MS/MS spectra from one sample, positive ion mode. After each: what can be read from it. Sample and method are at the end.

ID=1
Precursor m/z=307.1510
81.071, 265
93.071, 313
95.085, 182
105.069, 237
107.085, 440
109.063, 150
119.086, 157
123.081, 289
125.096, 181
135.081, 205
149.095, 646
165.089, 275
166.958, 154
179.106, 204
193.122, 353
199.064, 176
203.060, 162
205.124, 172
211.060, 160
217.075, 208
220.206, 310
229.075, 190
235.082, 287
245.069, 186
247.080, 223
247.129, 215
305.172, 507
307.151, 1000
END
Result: Mass differences fit C2H4O2 to 247.129. Small ions: 93.071 C7H9+, 81.071 C6H9+. No formula scored well. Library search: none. Eluted at 5.0 min.

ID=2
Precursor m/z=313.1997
81.070, 71 C6H9+
93.068, 49 C7H9+
95.084, 105 C7H11+
105.033, 345 C7H5O+
107.085, 59 C8H11+
109.101, 60 C8H13+
121.102, 64 C9H13+
123.079, 42
125.057, 57
125.096, 51 C8H13O+
133.100, 45 C10H13+
135.116, 46 C10H15+
149.059, 1000 C9H9O2+
150.062, 72
163.110, 42
209.117, 52 C12H17O3+
245.067, 70
END
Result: Tentative composition C17H29O5+. A better scan would help confirm this. (p = 0.75). Eluted at 5.2 min.

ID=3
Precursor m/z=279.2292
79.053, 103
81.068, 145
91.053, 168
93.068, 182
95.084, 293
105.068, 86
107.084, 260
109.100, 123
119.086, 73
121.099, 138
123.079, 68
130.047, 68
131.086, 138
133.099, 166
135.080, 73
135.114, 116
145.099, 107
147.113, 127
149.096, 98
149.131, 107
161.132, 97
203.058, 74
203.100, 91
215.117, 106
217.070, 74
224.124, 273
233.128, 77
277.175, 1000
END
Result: Composition C18H31O2+; not identified further. A better scan would help confirm this. Some main peaks are unassigned, so the spectrum may be mixed. Eluted at 5.4 min.

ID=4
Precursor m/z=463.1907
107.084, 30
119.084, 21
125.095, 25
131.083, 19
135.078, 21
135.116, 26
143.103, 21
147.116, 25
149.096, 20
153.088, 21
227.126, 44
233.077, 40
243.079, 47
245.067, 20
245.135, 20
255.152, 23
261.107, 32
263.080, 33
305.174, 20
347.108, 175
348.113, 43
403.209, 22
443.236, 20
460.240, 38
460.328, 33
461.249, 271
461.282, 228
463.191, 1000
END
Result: Tentative composition C22H32NaO9+. A better scan would help confirm this. Eluted at 5.3 min.

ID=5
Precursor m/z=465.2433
105.033, 153
121.100, 58
125.095, 79
129.050, 76
135.079, 47
139.111, 56
149.022, 303
149.059, 1000
150.062, 64
180.101, 108
193.084, 77
203.127, 41 C10H19O4+
227.125, 105 C10H20NaO4+
233.076, 146
241.140, 104 C11H22NaO4+
245.137, 50
249.110, 61
259.153, 53
277.067, 91 C12H14NaO6+
347.111, 45
381.093, 143
411.236, 51
429.249, 54
462.251, 60
463.229, 255
463.265, 468
465.245, 999 precursor
END
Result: Tentative composition C23H38NaO8+. (p = 0.68). Eluted at 5.1 min.
Chance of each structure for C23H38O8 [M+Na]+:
  0.48 CCCCOCCOCCOCCOCCOCCOCCOC(=O)c1ccccc1
  0.52 none of these

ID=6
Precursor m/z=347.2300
105.032, 125 C7H5O+
121.027, 131 C7H5O2+
125.095, 71 C8H13O+
130.064, 70 C9H8N+
136.062, 60
145.053, 53
149.067, 480
158.059, 99 C10H8NO+
159.066, 100
161.070, 114 C9H9N2O+
165.053, 252
172.074, 53 C11H10NO+
175.085, 567 C10H11N2O+
176.088, 62
192.063, 169
209.091, 67 C10H13N2O3+
218.078, 315
219.081, 64
221.090, 340 C11H13N2O3+
222.093, 54
244.204, 115
270.183, 84 C18H24NO+ (loss of C2H7NO2)
287.211, 270 C18H27N2O+ (loss of C2H4O2)
329.220, 53 C20H29N2O2+ (loss of H2O)
330.205, 106 C20H28NO3+ (loss of NH3)
345.168, 66
345.199, 71
347.230, 1000 precursor
END
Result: Composition C20H31N2O3+; not identified further. A better scan would help confirm this. (p = 0.92). Eluted at 5.2 min.

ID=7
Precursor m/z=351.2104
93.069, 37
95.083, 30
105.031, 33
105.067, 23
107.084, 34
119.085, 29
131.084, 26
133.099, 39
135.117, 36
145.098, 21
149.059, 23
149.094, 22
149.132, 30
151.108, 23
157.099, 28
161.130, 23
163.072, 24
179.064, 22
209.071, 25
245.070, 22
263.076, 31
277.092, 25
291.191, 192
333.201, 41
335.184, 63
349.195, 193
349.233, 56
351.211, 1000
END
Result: Mass differences fit H2O to 333.201, C2H4O2 to 291.191. Tentative formulas, best first: C15H31N2O7+ 0.13. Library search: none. Eluted at 5.5 min.

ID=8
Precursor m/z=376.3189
81.068, 396 C6H9+
83.083, 262
93.069, 464 C7H9+
95.085, 987 C7H11+
105.032, 273
107.085, 403 C8H11+
109.064, 290 C7H9O+
109.100, 649 C8H13+
119.084, 269 C9H11+
121.100, 652 C9H13+
123.116, 354 C9H15+
133.099, 299
135.116, 975 C10H15+
147.117, 306 C11H15+
149.058, 281 C9H9O2+
149.096, 282 C10H13O+
149.131, 878 C11H17+
153.088, 292
163.148, 736 C12H19+
177.126, 367 C12H17O+
177.162, 332
189.163, 281 C14H21+
195.137, 681 C12H19O2+
203.177, 295
249.183, 274 C16H25O2+
263.201, 342 C17H27O2+
359.292, 1000 C24H39O2+ (loss of NH3)
376.317, 478 precursor
END
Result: Likely formula C24H41NO2 ([M+H]+, ion C24H42NO2+). (p = 0.85). Eluted at 5.3 min.
Chance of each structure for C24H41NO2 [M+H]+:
  0.11 CC(CCC(=O)O)C1CCC2C3CCC4CC(N)CCC4(C)C3CCC12C (in silico)
  0.04 CC(CCC(=O)O)C1C(N)CC2C3CCC4CCCCC4(C)C3CCC21C
  0.03 CC(C(N)CC(=O)O)C1CCC2C3CCC4CCCCC4(C)C3CCC12C
  0.03 CC(CCC(=O)ON)C1CCC2C3CCC4CCCCC4(C)C3CCC12C
  0.79 none of these

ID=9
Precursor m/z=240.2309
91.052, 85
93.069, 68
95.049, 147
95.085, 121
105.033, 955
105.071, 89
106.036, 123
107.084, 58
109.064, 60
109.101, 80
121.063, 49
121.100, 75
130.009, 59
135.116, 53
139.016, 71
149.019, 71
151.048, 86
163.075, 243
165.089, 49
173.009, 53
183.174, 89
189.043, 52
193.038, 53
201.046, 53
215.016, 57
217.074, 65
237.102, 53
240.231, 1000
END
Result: Tentative composition C15H30NO+. A better scan would help confirm this. Eluted at 5.2 min.

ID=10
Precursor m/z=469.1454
109.100, 7
111.079, 5
123.080, 7
129.051, 13 C4H10NaO3+
145.100, 8
149.059, 10
149.095, 6
151.074, 5
163.112, 6 C11H15O+
165.090, 6
183.103, 6 C10H15O3+
209.117, 5
223.131, 5
233.077, 37 C11H14NaO4+
261.108, 22 C13H18NaO4+
267.154, 5
277.068, 25 C12H14NaO6+
347.109, 9 C16H20NaO7+
351.177, 6
381.093, 19 C19H18NaO7+ (loss of C4H8O2)
466.246, 27
467.258, 42
469.145, 1000 precursor
END
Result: Likely formula C23H26O9 ([M+Na]+, ion C23H26NaO9+). Class: Benzene and substituted derivatives. A better scan would help confirm this. (p = 0.81). Eluted at 5.1 min.
Chance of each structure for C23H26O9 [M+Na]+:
  0.18 O=C(OCCOCCOC(=O)c1ccccc1C(=O)OCCOCCO)c1ccccc1 (in silico)
  0.82 none of these

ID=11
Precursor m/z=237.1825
79.054, 86 C6H7+
81.070, 118 C6H9+
93.069, 135 C7H9+
95.046, 159
105.032, 1000 C7H5O+
105.069, 121 C8H9+
107.084, 119 C8H11+
109.061, 69
119.086, 67 C9H11+
123.079, 93 C8H11O+
123.116, 125 C9H15+
125.096, 78 C8H13O+
129.069, 62 C10H9+
133.100, 188 C10H13+
147.032, 70
149.017, 65
151.111, 141 C10H15O+ (loss of C5H10O)
153.021, 113
157.018, 76
163.075, 229
171.030, 88
178.078, 63
189.041, 115
199.064, 88
201.041, 94
209.051, 80
217.072, 69
227.059, 101
END
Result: Tentative composition C15H25O2+. A better scan would help confirm this. (p = 0.82). Eluted at 5.3 min.

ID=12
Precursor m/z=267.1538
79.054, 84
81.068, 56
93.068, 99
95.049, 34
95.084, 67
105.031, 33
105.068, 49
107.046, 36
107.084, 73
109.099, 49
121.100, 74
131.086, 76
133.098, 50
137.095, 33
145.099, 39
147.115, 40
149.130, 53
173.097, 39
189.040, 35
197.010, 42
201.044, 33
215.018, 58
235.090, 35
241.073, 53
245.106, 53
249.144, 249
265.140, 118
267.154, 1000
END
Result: Mass differences fit H2O to 249.144. Tentative formulas, best first: C10H23N2O6+ 0.10. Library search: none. Eluted at 5.5 min.

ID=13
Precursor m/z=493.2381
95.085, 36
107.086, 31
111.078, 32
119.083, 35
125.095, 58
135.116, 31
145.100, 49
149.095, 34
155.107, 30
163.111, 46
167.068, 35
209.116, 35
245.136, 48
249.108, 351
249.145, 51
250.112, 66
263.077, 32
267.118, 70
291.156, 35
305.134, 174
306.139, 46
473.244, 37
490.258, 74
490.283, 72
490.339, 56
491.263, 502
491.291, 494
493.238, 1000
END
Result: Tentative composition C24H38NaO9+. Another ion of the same compound would help confirm this. Eluted at 5.2 min.

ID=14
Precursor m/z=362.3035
91.053, 189 C7H7+
93.068, 163 C7H9+
105.033, 636 C7H5O+
106.036, 77
107.083, 118
109.063, 69
109.101, 87 C8H13+
119.084, 97 C9H11+
125.094, 70
131.084, 88 C10H11+
133.099, 72
135.114, 82
137.096, 119 C9H13O+
145.099, 114
147.118, 79 C11H15+
149.093, 70
153.091, 91 C9H13O2+
163.074, 1000 C10H11O2+
217.071, 81
227.058, 90
229.074, 71
243.096, 90
245.066, 157
247.080, 88
263.079, 73
270.239, 283
360.217, 86
362.302, 326 precursor
END
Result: Likely formula C23H40NO2 ([M]+, ion C23H40NO2+). A better scan would help confirm this. (p = 0.77). Eluted at 5.3 min.
Chance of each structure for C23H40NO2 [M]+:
  0.42 C[N+](C)(CCCCCCCCCCCCCC(=O)O)Cc1ccccc1
  0.58 none of these

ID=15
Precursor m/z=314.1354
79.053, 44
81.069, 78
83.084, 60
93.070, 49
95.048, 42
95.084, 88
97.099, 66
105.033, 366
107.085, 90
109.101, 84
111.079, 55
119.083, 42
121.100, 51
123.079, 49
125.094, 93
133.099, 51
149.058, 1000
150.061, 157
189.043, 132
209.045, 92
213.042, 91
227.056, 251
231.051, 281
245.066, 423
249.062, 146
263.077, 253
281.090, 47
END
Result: Tentative composition C18H20NO4+. A better scan would help confirm this. Some main peaks are unassigned, so the spectrum may be mixed. Eluted at 5.6 min.

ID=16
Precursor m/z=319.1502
81.069, 81
93.069, 72
95.085, 93
97.066, 82 C6H9O+
105.032, 110
107.048, 75
109.063, 124 C5H10NaO+
109.100, 84
123.079, 81
133.100, 132
135.081, 74 C9H11O+
137.056, 73 C6H10NaO2+
149.058, 161 C7H10NaO2+
149.096, 106
197.010, 101
197.113, 240 C9H18NaO3+
215.026, 82
217.071, 74
227.057, 98
227.095, 72
229.072, 84
231.053, 102
245.071, 113
247.082, 88
267.092, 84
302.175, 75
317.169, 81
319.151, 1000 precursor
END
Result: Tentative composition C16H24NaO5+. This spectrum alone may not be enough to confirm it. (p = 0.52). Eluted at 5.1 min.
Chance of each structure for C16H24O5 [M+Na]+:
  0.07 2-[2-(2-propoxyethoxy)ethoxy]ethyl benzoate, CCCOCCOCCOCCOC(=O)c1ccccc1 (in silico)
  0.06 2-[2-(2-propan-2-yloxyethoxy)ethoxy]ethyl benzoate, CC(C)OCCOCCOCCOC(=O)c1ccccc1
  0.87 none of these

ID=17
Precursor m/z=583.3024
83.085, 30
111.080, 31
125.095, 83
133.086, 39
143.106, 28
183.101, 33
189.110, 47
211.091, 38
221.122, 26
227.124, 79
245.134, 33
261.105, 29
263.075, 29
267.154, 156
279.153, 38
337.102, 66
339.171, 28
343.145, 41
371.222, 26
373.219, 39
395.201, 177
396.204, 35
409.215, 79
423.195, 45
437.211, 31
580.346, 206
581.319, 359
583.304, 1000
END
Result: Tentative composition C28H48NaO11+. Another ion of the same compound would help confirm this. Eluted at 5.5 min.

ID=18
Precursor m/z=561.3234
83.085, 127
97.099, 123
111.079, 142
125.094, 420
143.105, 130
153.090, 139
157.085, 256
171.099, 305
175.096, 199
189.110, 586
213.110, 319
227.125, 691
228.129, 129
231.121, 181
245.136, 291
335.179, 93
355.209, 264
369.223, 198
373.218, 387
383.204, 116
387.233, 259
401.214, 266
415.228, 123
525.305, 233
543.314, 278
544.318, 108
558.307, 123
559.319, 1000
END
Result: Tentative composition C28H49O11+. A better scan would help confirm this. Eluted at 5.5 min.

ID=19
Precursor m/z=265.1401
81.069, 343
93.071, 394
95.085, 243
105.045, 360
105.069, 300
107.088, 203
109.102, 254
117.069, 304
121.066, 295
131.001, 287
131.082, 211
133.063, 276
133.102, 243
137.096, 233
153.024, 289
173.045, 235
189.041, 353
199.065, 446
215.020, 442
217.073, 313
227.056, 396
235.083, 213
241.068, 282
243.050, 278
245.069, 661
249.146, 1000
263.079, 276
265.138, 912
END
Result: Small ions: 109.102 C8H13+, 107.088 C8H11+, 93.071 C7H9+. No formula scored well. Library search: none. Eluted at 5.0 min.

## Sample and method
Organism or sample type: Homo sapiens
Mass spectrometer: impact
Study design: Fecal metabolomics of children and adolescents with type 1 diabetes compared with healthy controls. Stool extracts were analysed by untargeted LC-MS/MS, with solvent, resuspension and no-injection blanks and standard mixes as controls.
Run details: method: C18 reverse phase, positive ESI, Bruker Maxis Impact; material: feces; clinical group: healthy; extract: methanol-water (1:1)
Dataset: SEED Grants - - Fecal
